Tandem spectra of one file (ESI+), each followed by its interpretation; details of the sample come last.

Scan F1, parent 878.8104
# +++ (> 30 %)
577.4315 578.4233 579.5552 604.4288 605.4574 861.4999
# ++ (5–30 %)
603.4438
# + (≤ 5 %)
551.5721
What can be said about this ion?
Best ion formula, uncertain: C55H106NO6+. The selected precursor is its M+2 isotope peak. Eluted at 1949 s.

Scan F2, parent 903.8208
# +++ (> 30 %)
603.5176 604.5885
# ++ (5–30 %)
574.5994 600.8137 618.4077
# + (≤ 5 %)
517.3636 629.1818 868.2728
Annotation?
Best ion formula, uncertain: C57H108NO6+. The selected precursor is its M+1 isotope peak. Eluted at 1789 s.

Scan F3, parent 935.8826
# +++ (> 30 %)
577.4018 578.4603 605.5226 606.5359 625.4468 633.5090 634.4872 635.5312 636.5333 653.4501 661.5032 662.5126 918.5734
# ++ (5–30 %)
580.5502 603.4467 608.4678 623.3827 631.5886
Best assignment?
Best ion formula, uncertain: C59H116NO6+. The selected precursor is its M+1 isotope peak. Eluted at 1835 s.

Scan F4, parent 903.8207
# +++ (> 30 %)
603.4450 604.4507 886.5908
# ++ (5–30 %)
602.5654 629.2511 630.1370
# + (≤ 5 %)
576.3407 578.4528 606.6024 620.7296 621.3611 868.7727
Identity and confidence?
Best ion formula, uncertain: C57H108NO6+. The selected precursor is its M+1 isotope peak. Eluted at 1905 s.

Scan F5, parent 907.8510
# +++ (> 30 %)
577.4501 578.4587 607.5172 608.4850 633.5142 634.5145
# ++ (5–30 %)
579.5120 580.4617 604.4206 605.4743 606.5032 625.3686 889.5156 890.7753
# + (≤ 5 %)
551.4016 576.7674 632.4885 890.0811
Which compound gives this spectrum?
Best ion formula, uncertain: C57H112NO6+. The selected precursor is its M+1 isotope peak. Eluted at 1825 s.

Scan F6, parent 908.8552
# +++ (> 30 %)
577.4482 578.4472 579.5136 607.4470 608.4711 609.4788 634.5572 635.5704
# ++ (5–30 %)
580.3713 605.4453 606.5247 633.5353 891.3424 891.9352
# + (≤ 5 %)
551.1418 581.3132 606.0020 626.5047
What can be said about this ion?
Best ion formula, uncertain: C57H112NO6+. The selected precursor is its M+2 isotope peak. Eluted at 1854 s.

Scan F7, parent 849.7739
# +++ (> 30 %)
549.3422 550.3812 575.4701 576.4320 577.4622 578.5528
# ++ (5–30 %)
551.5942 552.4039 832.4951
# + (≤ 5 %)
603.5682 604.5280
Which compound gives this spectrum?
Best ion formula, uncertain: C53H102NO6+. The selected precursor is its M+1 isotope peak. Eluted at 1954 s.

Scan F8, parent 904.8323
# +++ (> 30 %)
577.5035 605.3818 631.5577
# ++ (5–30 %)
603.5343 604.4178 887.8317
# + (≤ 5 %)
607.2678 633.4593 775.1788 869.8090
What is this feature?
Composition C57H110NO6+; not identified further. Eluted at 1897 s.

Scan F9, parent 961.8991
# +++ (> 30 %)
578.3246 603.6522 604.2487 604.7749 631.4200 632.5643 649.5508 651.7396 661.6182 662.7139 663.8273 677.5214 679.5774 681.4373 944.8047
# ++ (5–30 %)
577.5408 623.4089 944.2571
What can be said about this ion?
Best ion formula, uncertain: C61H118NO6+. The selected precursor is its M+1 isotope peak. Eluted at 1836 s.

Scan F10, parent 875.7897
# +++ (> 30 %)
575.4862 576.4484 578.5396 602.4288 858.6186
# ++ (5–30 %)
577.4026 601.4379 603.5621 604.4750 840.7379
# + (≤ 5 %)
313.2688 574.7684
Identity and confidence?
Best ion formula, uncertain: C55H104NO6+. The selected precursor is its M+1 isotope peak. Eluted at 1879 s.

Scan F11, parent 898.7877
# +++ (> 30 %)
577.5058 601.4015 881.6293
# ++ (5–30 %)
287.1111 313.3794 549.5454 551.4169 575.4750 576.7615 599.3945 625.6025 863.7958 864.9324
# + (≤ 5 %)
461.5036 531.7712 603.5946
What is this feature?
Best ion formula, uncertain: C57H104NO6+. This scan alone may not settle the call. Much of the strong signal is not assigned to this ion. Eluted at 1931 s.

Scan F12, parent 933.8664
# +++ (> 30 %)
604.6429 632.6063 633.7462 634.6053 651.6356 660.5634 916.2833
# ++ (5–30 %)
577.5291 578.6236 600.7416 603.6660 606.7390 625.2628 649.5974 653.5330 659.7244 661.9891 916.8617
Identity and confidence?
Best ion formula, uncertain: C59H114NO6+. The selected precursor is its M+1 isotope peak. Eluted at 1803 s.

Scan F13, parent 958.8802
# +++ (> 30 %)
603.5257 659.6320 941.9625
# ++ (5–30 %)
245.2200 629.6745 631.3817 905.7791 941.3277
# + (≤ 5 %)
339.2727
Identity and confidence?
Best ion formula, uncertain: C61H116NO6+. Eluted at 1820 s.

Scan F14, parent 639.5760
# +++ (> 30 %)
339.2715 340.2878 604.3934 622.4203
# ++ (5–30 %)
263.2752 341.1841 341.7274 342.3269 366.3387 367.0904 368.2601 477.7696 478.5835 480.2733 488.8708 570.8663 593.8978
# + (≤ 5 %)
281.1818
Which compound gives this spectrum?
Best ion formula, uncertain: C39H76NO5+. The selected precursor is its M+1 isotope peak. Eluted at 1922 s.

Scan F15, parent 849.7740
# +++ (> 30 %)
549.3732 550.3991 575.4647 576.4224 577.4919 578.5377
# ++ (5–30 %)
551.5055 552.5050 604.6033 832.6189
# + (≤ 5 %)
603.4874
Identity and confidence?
Best ion formula, uncertain: C53H102NO6+. The selected precursor is its M+1 isotope peak. Eluted at 1894 s.

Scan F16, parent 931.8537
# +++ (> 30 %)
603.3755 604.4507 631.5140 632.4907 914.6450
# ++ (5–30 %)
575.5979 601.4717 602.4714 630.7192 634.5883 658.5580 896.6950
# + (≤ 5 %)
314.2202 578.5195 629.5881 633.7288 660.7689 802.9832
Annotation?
Best ion formula, uncertain: C59H112NO6+. The selected precursor is its M+1 isotope peak. Eluted at 1849 s.

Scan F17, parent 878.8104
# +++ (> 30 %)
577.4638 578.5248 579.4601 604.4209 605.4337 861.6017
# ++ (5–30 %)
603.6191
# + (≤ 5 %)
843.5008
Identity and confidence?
Best ion formula, uncertain: C55H106NO6+. The selected precursor is its M+2 isotope peak. Eluted at 1881 s.

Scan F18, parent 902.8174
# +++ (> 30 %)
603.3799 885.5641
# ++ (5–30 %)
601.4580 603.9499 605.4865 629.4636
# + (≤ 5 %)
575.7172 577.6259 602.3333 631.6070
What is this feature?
Best ion formula, uncertain: C57H108NO6+. Much of the strong signal is not assigned to this ion. Eluted at 1948 s.

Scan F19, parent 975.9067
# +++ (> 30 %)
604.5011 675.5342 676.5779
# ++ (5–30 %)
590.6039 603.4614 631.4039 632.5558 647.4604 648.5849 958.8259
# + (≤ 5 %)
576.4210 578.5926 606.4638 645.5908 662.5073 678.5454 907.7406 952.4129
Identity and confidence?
Best ion formula, uncertain: C62H120NO6+. The selected precursor is its M+1 isotope peak. Eluted at 1862 s.

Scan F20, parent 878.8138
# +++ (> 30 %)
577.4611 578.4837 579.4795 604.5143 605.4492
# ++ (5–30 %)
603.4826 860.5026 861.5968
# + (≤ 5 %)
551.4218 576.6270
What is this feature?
Best ion formula, uncertain: C55H108NO6+. Much of the strong signal is not assigned to this ion. Eluted at 1805 s.

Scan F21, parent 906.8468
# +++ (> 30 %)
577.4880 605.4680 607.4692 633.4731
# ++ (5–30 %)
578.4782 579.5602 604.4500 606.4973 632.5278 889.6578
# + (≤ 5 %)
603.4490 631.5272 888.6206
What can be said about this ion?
Best ion formula, uncertain: C57H112NO6+. Much of the strong signal is not assigned to this ion. Eluted at 1823 s.

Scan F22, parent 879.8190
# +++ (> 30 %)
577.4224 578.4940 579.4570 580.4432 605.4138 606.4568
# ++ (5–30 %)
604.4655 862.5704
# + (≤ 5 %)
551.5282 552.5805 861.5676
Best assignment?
Best ion formula, uncertain: C55H108NO6+. The selected precursor is its M+1 isotope peak. Eluted at 1808 s.

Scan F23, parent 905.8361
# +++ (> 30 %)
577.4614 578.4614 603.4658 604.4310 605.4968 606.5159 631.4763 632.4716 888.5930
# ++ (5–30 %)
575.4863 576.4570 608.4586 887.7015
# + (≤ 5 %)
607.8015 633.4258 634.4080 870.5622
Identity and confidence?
Best ion formula, uncertain: C57H110NO6+. The selected precursor is its M+1 isotope peak. Eluted at 1806 s.

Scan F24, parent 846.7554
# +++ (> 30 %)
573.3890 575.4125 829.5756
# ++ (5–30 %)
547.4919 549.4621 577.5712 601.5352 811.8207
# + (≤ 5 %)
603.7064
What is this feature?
Main product ions: 601.5352 C36H73O6+, 547.4919 C32H67O6+. Best ion formula, uncertain: C53H100NO6+. Much of the strong signal is not assigned to this ion. Eluted at 1911 s.

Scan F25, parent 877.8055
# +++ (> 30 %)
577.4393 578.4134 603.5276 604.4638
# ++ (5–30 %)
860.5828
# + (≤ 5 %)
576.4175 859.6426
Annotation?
Best ion formula, uncertain: C55H106NO6+. The selected precursor is its M+1 isotope peak. Eluted at 1929 s.

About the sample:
Organism: Mus musculus
Instrument: LTQ-FT Thermo Scientific
Study design: Lipid droplets were isolated from hepatocytes of mice that were fed normal chow, fasted, or fed a high-fat diet. Lipidomic profiles of triacylglycerols and phospholipids were compared to see how nutritional stress changes the lipid droplet lipidome.
Method: phospholipid positive mode LC-MS, FT-ICR
Treatment: fed high-fat diet
Genotype: wild type
Material: hepatocyte lipid droplets
Data set: MetaboLights MTBLS26 - GNPS Lipidomic analysis of lipid droplets from murine hepatocytes reveals distinct signatures for nutritional stress.
Tags: murine
Accession: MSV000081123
